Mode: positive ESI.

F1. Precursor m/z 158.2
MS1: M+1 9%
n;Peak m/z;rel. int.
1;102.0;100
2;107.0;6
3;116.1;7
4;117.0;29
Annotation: Best ion formula, uncertain: C9H20NO+. The call may need more than this one scan. RT 9.1 min. Energy setting: 35.

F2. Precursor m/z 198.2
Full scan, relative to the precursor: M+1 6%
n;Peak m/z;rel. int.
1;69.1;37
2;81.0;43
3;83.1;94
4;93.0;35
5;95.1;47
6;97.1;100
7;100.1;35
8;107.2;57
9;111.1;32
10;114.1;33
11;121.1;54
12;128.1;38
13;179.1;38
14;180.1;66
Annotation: Best ion formula, uncertain: C12H24NO+. The call may need more than this one scan. RT 9.0 min. Energy setting: 35.

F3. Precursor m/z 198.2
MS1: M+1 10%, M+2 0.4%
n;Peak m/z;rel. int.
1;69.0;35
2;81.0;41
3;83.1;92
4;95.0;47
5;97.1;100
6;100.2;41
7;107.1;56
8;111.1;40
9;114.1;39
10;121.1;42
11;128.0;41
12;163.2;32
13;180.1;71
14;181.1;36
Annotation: Best ion formula, uncertain: C12H24NO+. The call may need more than this one scan. RT 9.2 min. Energy setting: 35.

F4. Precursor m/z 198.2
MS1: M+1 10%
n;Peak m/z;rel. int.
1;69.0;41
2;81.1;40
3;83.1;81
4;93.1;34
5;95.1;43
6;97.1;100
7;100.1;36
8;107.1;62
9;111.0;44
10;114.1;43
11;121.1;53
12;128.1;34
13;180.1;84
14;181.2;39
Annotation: Best ion formula, uncertain: C12H24NO+. The call may need more than this one scan. RT 9.1 min. Energy setting: 35.

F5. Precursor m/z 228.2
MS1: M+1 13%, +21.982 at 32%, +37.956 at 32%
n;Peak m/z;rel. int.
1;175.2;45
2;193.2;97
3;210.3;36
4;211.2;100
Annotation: Best ion formula, uncertain: C13H26NO2+. The call may need more than this one scan. RT 9.0 min. Energy setting: 35.

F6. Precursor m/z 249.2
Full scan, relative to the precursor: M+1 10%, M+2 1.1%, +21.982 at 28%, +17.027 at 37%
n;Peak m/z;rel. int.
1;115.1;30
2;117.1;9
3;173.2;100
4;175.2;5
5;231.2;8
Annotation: Best ion formula, uncertain: C13H29O4+. The call may need more than this one scan. RT 9.0 min. Energy setting: 35.

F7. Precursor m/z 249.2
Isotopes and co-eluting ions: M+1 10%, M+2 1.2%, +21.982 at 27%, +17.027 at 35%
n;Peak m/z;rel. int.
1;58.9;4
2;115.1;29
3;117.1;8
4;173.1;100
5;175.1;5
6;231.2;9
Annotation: Best ion formula, uncertain: C13H29O4+. The call may need more than this one scan. RT 9.0 min. Energy setting: 35.

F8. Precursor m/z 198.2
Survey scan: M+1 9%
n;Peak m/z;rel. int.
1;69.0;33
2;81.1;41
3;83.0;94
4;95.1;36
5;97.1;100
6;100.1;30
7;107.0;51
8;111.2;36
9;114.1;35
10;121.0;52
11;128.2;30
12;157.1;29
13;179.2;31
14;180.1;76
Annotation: Best ion formula, uncertain: C12H24NO+. The call may need more than this one scan. RT 9.1 min. Energy setting: 35.

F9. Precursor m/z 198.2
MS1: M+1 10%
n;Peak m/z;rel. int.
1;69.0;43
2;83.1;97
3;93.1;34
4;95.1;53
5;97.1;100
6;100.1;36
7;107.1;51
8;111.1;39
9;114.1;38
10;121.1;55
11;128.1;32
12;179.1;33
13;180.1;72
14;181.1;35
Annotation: Best ion formula, uncertain: C12H24NO+. The call may need more than this one scan. RT 9.1 min. Energy setting: 35.

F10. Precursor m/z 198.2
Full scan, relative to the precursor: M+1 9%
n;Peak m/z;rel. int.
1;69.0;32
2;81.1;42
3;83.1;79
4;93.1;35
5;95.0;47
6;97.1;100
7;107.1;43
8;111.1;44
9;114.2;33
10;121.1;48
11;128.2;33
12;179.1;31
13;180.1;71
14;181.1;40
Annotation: Best ion formula, uncertain: C12H24NO+. The call may need more than this one scan. RT 9.0 min. Energy setting: 35.

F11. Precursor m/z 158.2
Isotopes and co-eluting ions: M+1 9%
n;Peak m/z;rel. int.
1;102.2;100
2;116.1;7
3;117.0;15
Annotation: Best ion formula, uncertain: C9H20NO+. The call may need more than this one scan. RT 9.0 min. Energy setting: 35.

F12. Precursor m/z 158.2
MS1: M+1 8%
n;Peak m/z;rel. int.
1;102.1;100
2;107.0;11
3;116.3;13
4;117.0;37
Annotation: Best ion formula, uncertain: C9H20NO+. The call may need more than this one scan. RT 9.2 min. Energy setting: 35.

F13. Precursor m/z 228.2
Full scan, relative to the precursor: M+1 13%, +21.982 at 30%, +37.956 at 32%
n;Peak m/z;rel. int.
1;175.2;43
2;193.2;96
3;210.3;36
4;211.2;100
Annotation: Best ion formula, uncertain: C13H26NO2+. The call may need more than this one scan. RT 9.0 min. Energy setting: 35.

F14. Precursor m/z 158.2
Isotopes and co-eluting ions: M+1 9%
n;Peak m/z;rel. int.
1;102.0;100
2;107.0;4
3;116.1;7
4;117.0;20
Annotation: Best ion formula, uncertain: C9H20NO+. The call may need more than this one scan. RT 9.1 min. Energy setting: 35.

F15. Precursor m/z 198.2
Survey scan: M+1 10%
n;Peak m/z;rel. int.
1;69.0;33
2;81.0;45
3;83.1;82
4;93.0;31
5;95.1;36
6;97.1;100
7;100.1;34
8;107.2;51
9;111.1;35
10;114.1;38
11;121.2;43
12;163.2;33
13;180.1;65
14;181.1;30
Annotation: Best ion formula, uncertain: C12H24NO+. The call may need more than this one scan. RT 9.1 min. Energy setting: 35.

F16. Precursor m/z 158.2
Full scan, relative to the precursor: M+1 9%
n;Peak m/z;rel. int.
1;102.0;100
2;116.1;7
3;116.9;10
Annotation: Best ion formula, uncertain: C9H20NO+. The call may need more than this one scan. RT 9.0 min. Energy setting: 35.

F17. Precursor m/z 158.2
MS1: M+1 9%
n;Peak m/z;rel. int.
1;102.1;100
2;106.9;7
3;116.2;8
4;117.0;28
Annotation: Best ion formula, uncertain: C9H20NO+. The call may need more than this one scan. RT 9.1 min. Energy setting: 35.

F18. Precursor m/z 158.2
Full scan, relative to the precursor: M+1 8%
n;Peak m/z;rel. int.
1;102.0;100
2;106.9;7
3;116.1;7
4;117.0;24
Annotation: Best ion formula, uncertain: C9H20NO+. The call may need more than this one scan. RT 9.1 min. Energy setting: 35.

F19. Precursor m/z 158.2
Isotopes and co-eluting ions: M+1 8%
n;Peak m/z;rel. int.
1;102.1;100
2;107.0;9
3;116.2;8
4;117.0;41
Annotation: Best ion formula, uncertain: C9H20NO+. The call may need more than this one scan. RT 9.2 min. Energy setting: 35.

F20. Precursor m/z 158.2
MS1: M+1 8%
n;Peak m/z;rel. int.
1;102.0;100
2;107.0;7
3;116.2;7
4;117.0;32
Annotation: Best ion formula, uncertain: C9H20NO+. The call may need more than this one scan. RT 9.1 min. Energy setting: 35.

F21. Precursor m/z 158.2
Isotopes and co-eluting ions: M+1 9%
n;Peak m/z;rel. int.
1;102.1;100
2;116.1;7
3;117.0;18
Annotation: Best ion formula, uncertain: C9H20NO+. The call may need more than this one scan. RT 9.0 min. Energy setting: 35.

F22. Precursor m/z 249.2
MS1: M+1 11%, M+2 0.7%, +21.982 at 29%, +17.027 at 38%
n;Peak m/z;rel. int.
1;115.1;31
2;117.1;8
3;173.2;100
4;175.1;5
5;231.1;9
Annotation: Best ion formula, uncertain: C13H29O4+. The call may need more than this one scan. RT 9.0 min. Energy setting: 35.

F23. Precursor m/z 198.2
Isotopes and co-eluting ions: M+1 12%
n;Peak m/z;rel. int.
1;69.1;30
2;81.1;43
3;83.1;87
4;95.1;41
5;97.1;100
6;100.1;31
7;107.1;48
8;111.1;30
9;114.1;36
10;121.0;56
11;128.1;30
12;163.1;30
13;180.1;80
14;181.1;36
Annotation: Best ion formula, uncertain: C12H24NO+. The call may need more than this one scan. RT 9.0 min. Energy setting: 35.

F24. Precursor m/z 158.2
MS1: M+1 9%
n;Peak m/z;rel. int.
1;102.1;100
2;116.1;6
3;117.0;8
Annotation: Best ion formula, uncertain: C9H20NO+. The call may need more than this one scan. RT 9.0 min. Energy setting: 35.

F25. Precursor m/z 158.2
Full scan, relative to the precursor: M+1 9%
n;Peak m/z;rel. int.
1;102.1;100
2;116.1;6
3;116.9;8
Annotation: Best ion formula, uncertain: C9H20NO+. The call may need more than this one scan. RT 9.0 min. Energy setting: 35.

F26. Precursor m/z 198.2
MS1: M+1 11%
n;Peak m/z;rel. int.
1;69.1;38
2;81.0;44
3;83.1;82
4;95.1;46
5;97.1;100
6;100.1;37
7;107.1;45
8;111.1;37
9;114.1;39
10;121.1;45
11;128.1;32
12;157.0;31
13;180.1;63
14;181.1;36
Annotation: Best ion formula, uncertain: C12H24NO+. The call may need more than this one scan. RT 9.0 min. Energy setting: 35.

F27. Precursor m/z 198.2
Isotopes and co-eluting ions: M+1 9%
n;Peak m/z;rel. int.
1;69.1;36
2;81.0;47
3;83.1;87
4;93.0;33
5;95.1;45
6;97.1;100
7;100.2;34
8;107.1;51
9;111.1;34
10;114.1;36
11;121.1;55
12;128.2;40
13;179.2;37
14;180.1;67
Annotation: Best ion formula, uncertain: C12H24NO+. The call may need more than this one scan. RT 9.1 min. Energy setting: 35.

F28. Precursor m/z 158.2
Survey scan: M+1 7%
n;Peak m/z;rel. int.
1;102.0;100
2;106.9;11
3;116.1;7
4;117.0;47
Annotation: Best ion formula, uncertain: C9H20NO+. The call may need more than this one scan. RT 9.2 min. Energy setting: 35.

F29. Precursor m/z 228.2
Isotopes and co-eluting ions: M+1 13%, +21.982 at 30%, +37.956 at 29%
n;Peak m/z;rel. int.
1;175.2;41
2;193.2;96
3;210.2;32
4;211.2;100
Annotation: Best ion formula, uncertain: C13H26NO2+. The call may need more than this one scan. RT 9.0 min. Energy setting: 35.
